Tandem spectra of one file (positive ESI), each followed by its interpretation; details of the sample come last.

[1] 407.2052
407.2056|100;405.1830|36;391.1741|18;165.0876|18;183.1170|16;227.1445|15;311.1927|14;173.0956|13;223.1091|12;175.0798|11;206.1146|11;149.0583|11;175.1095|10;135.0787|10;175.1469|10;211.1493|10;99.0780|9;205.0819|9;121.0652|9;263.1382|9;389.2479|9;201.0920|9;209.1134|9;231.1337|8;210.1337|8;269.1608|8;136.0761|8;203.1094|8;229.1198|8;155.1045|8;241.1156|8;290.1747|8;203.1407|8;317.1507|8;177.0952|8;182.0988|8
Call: Tentative composition C22H31O7+. This scan alone may not settle the call. Eluted at 3.6 min.

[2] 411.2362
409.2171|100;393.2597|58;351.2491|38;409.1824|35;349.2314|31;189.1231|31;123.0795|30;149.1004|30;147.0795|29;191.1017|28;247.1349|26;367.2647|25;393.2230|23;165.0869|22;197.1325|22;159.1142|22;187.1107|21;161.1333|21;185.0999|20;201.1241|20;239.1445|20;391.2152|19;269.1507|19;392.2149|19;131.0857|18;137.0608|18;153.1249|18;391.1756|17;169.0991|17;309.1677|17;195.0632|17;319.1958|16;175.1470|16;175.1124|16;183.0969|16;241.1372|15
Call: Tentative composition C22H35O7+. Eluted at 3.6 min.

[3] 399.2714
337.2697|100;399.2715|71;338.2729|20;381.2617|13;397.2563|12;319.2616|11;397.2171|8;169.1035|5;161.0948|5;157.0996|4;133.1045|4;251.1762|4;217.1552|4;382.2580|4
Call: Ion C20H40NaO6+, likely [M+Na]+ of C20H40O6; structure open. This scan alone may not settle the call. Eluted at 3.6 min.
Annotated peaks: 399.2715 precursor | 381.2617 C20H38NaO5+ loss of H2O | 337.2697 C19H38NaO3+ loss of CH2O3 | 319.2616 C19H36NaO2+ loss of CH4O4

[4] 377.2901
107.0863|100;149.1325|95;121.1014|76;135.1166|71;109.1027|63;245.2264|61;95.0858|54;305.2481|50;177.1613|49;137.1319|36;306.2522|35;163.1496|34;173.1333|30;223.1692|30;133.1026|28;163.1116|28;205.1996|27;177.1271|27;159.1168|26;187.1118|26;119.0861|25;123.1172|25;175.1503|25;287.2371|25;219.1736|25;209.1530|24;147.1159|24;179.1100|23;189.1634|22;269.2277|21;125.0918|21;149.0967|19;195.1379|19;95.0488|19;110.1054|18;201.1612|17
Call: Tentative composition C20H41O6+. This ion alone may not settle the call. Eluted at 3.6 min.
Annotated peaks: 305.2481 C20H33O2+ loss of H8O4 | 287.2371 C20H31O+ loss of H10O5 | 245.2264 C18H29+ | 195.1379 C12H19O2+ | 189.1634 C14H21+ | 187.1118 C13H15O+ | 177.1271 C12H17O+ | 173.1333 C13H17+ | 163.1116 C11H15O+ | 159.1168 C12H15+ | 149.1325 C11H17+ | 149.0967 C10H13O+ | 147.1159 C11H15+ | 137.1319 C10H17+ | 135.1166 C10H15+ | 123.1172 C9H15+ | 121.1014 C9H13+ | 119.0861 C9H11+ | 107.0863 C8H11+ | 95.0858 C7H11+ | 95.0488 C6H7O+

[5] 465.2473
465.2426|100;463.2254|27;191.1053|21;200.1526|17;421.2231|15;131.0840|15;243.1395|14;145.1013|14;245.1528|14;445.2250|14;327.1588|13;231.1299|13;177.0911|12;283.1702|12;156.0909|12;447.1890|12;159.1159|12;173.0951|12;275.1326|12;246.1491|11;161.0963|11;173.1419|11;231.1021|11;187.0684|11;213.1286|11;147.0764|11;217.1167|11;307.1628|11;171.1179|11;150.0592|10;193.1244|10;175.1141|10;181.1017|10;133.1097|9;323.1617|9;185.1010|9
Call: Tentative composition C23H38NaO8+. This scan alone may not settle the call. Eluted at 3.7 min.

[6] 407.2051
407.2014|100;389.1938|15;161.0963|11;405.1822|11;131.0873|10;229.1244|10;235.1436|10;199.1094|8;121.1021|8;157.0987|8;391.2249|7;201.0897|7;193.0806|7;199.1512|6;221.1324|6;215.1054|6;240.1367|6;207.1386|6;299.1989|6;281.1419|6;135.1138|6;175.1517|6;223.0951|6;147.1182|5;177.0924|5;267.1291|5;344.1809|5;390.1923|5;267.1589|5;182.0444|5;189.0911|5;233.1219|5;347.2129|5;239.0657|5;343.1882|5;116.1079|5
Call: Tentative composition C20H32NaO7+. This scan alone may not settle the call. Eluted at 3.7 min.

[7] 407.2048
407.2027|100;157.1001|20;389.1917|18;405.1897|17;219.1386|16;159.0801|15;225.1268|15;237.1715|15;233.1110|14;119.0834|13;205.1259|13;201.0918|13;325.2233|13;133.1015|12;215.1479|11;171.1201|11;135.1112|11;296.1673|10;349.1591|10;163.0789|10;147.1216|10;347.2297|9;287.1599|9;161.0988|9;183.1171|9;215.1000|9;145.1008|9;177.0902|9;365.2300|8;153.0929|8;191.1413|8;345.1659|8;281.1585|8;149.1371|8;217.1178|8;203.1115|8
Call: Tentative composition C20H32NaO7+. This scan alone may not settle the call. Eluted at 3.8 min.

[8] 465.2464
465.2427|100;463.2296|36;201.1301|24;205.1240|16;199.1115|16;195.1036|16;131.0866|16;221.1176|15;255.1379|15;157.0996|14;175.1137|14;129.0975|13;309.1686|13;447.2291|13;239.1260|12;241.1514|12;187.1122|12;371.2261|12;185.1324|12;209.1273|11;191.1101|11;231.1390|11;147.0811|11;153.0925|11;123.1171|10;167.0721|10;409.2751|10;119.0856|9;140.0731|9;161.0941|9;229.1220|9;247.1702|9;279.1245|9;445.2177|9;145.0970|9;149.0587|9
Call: Tentative composition C23H38NaO8+. This scan alone may not settle the call. Eluted at 3.8 min.

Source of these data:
Organism: Atta texana
Acquired on: maXis
Extract: dichloromethane-methanol (2:1)
Setting: fungus garden layer B
Material: fungus garden
Method: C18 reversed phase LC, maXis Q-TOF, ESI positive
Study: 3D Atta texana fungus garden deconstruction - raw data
